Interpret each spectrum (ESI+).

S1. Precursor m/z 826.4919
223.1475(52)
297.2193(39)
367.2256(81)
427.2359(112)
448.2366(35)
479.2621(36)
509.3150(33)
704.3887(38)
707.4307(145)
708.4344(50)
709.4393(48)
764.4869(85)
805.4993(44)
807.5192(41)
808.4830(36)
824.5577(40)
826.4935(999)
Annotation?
Ion C42H69N5NaO10+, likely [M+Na]+ of C42H69N5O10; structure open. This ion alone may not settle the call. Elutes at 6.5 min.
Fragment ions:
- m/z 826.4935 precursor
- m/z 808.4830 C42H67N5NaO9+ (H2O lost)
- m/z 704.3887 C35H54N5O10+
- m/z 223.1475 C17H19+

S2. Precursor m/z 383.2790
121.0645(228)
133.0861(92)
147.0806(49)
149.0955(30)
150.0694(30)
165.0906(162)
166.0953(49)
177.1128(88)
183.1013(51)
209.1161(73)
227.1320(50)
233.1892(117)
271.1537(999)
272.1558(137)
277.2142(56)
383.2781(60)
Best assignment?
Tentatively Triton X-45(n=4), CC(C)(C)CC(C)(C)c1ccc(OCCOCCOCCOCCO)cc1 (C22H38O5, [M+H]+). Class: Benzene and substituted derivatives. Elutes at 5.5 min.
Candidates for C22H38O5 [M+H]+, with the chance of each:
- Triton X-45(n=4), CC(C)(C)CC(C)(C)c1ccc(OCCOCCOCCOCCO)cc1 (70%)
- CCCCCC(C)(C)c1ccc(OCCOCCOCCOCCO)cc1 (4%)
- something else (26%)
Fragment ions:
- m/z 383.2781 precursor
- m/z 277.2142 C18H29O2+
- m/z 271.1537 C14H23O5+
- m/z 233.1892 C16H25O+
- m/z 209.1161 C12H17O3+
- m/z 183.1013 C10H15O3+
- m/z 165.0906 C10H13O2+
- m/z 147.0806 C10H11O+
- m/z 121.0645 C8H9O+

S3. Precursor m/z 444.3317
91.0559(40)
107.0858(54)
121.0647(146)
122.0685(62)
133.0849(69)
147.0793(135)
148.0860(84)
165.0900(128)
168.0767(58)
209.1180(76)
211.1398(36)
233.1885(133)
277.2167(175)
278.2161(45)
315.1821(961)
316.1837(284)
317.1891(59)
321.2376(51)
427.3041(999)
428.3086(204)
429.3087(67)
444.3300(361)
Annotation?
Likely CC(C)(C)CC(C)(C)c1ccc(OCCOCCOCCOCCOCCO)cc1 (C24H42O6, [M+NH4]+). Class: Benzene and substituted derivatives. Elutes at 5.5 min.
Candidates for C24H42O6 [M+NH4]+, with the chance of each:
- CC(C)(C)CC(C)(C)c1ccc(OCCOCCOCCOCCOCCO)cc1 (74%)
- CCCCCC(C)(C)c1ccc(OCCOCCOCCOCCOCCO)cc1 (5%)
- something else (21%)
Fragment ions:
- m/z 444.3300 precursor
- m/z 427.3041 C24H43O6+ (NH3 lost)
- m/z 315.1821 C16H27O6+ (piece *c1ccc(OCCOCCOCCOCCOCCO)cc1)
- m/z 233.1885 C16H25O+ (piece *CCOc1ccc(C(C)(C)CC(C)(C)C)cc1)
- m/z 209.1180 C12H17O3+
- m/z 165.0900 C10H13O2+
- m/z 147.0793 C10H11O+
- m/z 121.0647 C8H9O+
- m/z 107.0858 C8H11+

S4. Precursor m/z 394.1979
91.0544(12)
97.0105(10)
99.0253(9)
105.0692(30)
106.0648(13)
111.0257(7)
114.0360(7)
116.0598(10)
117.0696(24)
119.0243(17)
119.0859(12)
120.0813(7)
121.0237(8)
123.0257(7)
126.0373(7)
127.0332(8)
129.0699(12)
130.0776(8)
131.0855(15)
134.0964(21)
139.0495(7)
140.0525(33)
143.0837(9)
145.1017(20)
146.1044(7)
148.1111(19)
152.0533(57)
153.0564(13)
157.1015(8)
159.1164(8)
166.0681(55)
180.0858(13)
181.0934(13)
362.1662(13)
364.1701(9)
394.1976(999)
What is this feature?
Small ions: 159.1164 C12H15+, 157.1015 C12H13+, 145.1017 C11H13+, 139.0495 C6H7N2O2+, 134.0964 C9H12N+, 131.0855 C10H11+, 129.0699 C10H9+, 120.0813 C8H10N+, 119.0859 C9H11+, 117.0696 C9H9+, 106.0648 C7H8N+, 105.0692 C8H9+, 91.0544 C7H7+. Possible markers: 91.0544 (benzyl or tropylium). Formula: undetermined. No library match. Elutes at 5.4 min.

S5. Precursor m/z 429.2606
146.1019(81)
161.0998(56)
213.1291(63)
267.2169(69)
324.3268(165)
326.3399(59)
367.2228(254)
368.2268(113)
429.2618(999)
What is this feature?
The ion is C24H38NaO5+. A better scan would help confirm this. Elutes at 6.4 min.

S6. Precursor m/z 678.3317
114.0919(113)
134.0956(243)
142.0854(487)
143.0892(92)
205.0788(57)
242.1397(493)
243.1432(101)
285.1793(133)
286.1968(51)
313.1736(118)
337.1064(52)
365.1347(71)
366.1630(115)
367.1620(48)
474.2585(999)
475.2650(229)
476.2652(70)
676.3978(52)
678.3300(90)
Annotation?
Ion C36H48N5O6S+, likely [M+H]+ of C36H47N5O6S; structure open. Elutes at 4.4 min.
Fragment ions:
- m/z 678.3300 precursor
- m/z 366.1630 C21H24N3OS+
- m/z 205.0788 C11H13N2S+
- m/z 142.0854 C7H12NO2+
- m/z 134.0956 C9H12N+
- m/z 114.0919 C6H12NO+

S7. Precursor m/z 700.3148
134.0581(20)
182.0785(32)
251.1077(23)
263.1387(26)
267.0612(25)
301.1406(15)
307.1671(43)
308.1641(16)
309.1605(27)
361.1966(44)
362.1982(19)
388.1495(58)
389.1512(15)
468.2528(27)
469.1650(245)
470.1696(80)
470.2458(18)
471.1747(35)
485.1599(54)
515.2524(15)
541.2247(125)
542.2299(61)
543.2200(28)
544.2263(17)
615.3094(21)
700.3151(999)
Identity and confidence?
Ion C36H47N5NaO6S+, likely [M+Na]+ of C36H47N5O6S; structure open. Elutes at 4.4 min.
Fragment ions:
- m/z 700.3151 precursor
- m/z 182.0785 C7H13NNaO3+
- m/z 134.0581 C6H9NNaO+

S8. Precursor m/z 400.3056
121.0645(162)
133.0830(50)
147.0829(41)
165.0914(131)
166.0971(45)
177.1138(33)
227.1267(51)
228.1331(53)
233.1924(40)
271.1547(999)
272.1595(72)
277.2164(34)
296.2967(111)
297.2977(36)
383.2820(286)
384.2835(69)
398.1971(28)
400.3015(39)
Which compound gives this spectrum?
Ion formula probably C22H42NO5+. This ion alone may not settle the call. Elutes at 5.6 min.
Fragment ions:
- m/z 400.3015 precursor
- m/z 296.2967 C19H38NO+
- m/z 271.1547 C14H23O5+
- m/z 227.1267 C12H19O4+
- m/z 165.0914 C10H13O2+
- m/z 121.0645 C8H9O+

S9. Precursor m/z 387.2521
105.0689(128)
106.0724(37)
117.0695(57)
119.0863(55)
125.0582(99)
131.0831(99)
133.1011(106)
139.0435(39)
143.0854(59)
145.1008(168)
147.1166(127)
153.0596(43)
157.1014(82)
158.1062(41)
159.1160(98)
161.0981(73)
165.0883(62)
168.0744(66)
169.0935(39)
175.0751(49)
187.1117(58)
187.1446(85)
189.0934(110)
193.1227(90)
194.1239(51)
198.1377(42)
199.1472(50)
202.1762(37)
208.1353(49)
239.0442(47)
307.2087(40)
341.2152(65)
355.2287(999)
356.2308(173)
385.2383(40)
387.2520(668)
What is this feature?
Ion C24H35O4+, likely [M+H]+ of C24H34O4; structure open. Elutes at 5.9 min.
Fragment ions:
- m/z 387.2520 precursor
- m/z 355.2287 C23H31O3+ (CH4O lost)
- m/z 199.1472 C15H19+
- m/z 193.1227 C12H17O2+
- m/z 187.1117 C13H15O+
- m/z 175.0751 C11H11O2+
- m/z 159.1160 C12H15+
- m/z 157.1014 C12H13+
- m/z 147.1166 C11H15+
- m/z 145.1008 C11H13+
- m/z 143.0854 C11H11+
- m/z 133.1011 C10H13+
- m/z 119.0863 C9H11+
- m/z 117.0695 C9H9+
- m/z 105.0689 C8H9+

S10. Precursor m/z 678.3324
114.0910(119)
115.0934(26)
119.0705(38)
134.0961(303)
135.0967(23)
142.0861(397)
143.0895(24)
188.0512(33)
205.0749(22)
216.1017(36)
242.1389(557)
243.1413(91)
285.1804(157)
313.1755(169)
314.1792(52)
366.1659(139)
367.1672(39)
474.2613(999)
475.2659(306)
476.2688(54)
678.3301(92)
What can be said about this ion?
Ion C36H48N5O6S+, likely [M+H]+ of C36H47N5O6S; structure open. Elutes at 4.4 min.
Fragment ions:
- m/z 678.3301 precursor
- m/z 366.1659 C17H24N3O6+
- m/z 313.1755 C15H25N2O5+
- m/z 285.1804 C14H25N2O4+
- m/z 142.0861 C7H12NO2+
- m/z 134.0961 C9H12N+
- m/z 114.0910 C6H12NO+

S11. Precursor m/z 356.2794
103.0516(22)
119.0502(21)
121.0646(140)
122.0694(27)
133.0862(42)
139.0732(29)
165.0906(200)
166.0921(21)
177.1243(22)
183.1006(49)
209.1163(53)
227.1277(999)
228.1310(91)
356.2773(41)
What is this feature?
Tentatively CC(C)(C)CC(C)(C)c1ccc(OCCOCCOCCO)cc1 (C20H34O4, [M+NH4]+). Class: Benzene and substituted derivatives. Elutes at 5.6 min.
Candidates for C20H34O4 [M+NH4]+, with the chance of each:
- CC(C)(C)CC(C)(C)c1ccc(OCCOCCOCCO)cc1 (63%)
- CCCCCC(C)(C)c1ccc(OCCOCCOCCO)cc1 (6%)
- something else (31%)
Fragment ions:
- m/z 356.2773 precursor
- m/z 227.1277 C12H19O4+
- m/z 183.1006 C10H15O3+
- m/z 165.0906 C10H13O2+
- m/z 121.0646 C8H9O+

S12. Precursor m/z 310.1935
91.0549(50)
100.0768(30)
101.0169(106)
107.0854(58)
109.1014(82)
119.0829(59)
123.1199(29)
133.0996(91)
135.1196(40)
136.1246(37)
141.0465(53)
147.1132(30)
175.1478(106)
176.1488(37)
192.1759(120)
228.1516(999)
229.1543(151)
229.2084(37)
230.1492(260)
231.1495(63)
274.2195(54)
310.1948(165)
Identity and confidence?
Small ions: 109.1014 C8H13+, 107.0854 C8H11+, 91.0549 C7H7+. Candidate ion formulas, none certain: C18H29ClNO+ (score 0.36, explains 46%). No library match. Elutes at 6.3 min.

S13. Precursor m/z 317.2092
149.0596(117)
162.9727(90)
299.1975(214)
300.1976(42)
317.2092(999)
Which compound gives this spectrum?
Ion formula probably C18H30NaO3+. Elutes at 5.0 min.
Fragment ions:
- m/z 317.2092 precursor
- m/z 299.1975 C18H28NaO2+ (H2O lost)
- m/z 149.0596 C9H9O2+

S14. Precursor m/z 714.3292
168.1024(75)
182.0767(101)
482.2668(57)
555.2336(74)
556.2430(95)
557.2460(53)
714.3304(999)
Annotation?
Ion C37H49N5NaO6S+, likely [M+Na]+ of C37H49N5O6S; structure open. A better scan would help confirm this. Elutes at 4.7 min.
Fragment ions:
- m/z 714.3304 precursor
- m/z 182.0767 C4H12N3O5+
- m/z 168.1024 C9H14NO2+

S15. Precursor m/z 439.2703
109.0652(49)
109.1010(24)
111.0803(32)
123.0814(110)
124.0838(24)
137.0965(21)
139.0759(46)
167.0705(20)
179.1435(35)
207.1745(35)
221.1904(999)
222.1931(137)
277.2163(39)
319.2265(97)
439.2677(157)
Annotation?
Ion formula probably C24H39O7+. Elutes at 6.5 min.
Fragment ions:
- m/z 439.2677 precursor
- m/z 319.2265 C20H31O3+
- m/z 221.1904 C15H25O+
- m/z 139.0759 C8H11O2+
- m/z 123.0814 C8H11O+
- m/z 109.0652 C7H9O+

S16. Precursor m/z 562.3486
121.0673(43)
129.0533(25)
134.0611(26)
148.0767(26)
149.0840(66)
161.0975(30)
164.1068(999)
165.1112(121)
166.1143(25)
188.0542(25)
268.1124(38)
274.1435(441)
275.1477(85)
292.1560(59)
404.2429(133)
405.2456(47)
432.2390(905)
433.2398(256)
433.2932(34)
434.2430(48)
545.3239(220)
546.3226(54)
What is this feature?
Ion formula probably C30H48N3O7+. This ion alone may not settle the call. Elutes at 5.0 min.
Fragment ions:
- m/z 545.3239 C30H45N2O7+ (NH3 lost)
- m/z 432.2390 C24H34NO6+
- m/z 404.2429 C23H34NO5+
- m/z 292.1560 C16H22NO4+
- m/z 274.1435 C16H20NO3+
- m/z 164.1068 C10H14NO+

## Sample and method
Sample origin: Cyanobacteria
Instrument: maXis
Data set: Cyanobacteria Plate 32 33 34
